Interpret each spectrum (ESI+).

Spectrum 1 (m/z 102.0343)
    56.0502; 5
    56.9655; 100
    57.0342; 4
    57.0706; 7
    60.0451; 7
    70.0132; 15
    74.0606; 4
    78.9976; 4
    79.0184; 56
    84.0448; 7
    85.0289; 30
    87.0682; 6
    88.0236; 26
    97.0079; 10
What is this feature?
Formula: undetermined. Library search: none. RT = 0.6 min

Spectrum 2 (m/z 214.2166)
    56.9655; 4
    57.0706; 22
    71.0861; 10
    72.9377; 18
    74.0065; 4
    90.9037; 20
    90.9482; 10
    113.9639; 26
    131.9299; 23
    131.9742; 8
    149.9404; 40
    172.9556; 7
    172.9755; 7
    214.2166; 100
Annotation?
Best ion formula, uncertain: C13H28NO+. RT = 0.6 min

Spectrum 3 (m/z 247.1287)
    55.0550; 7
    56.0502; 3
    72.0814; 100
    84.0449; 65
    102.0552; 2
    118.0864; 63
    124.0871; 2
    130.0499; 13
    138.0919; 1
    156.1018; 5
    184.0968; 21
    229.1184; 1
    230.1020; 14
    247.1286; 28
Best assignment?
Losses from the precursor: NH3 to 230.1020, C5H7NO3 to 118.0864. [M+H]+ of C10H18N2O5, probably gamma-glutamylvaline, CC(C)C(NC(=O)CCC(N)C(=O)O)C(=O)O. Class: Carboxylic acids and derivatives. Estimated probability 0.71. RT = 0.6 min.
Possible structures for C10H18N2O5 [M+H]+ (probability): gamma-glutamylvaline, CC(C)C(NC(=O)CCC(N)C(=O)O)C(=O)O, p=71%; 2-amino-5-[[(1S)-1-carboxybutyl]amino]-5-oxopentanoic acid, CCCC(NC(=O)CCC(N)C(=O)O)C(=O)O, p=4%; other, p=25%

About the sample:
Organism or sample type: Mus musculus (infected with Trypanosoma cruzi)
MS platform: Q Exactive
Study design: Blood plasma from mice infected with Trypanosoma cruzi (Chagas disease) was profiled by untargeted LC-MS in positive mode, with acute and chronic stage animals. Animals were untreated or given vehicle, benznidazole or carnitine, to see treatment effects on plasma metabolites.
Treatment: vehicle
Health: chronic Chagas disease
Material: blood plasma
Latitude and longitude as deposited: 35.19 N, 97.44 W
Extract: methanol (100%)
Method: polar C18, positive mode, Q Exactive
Title: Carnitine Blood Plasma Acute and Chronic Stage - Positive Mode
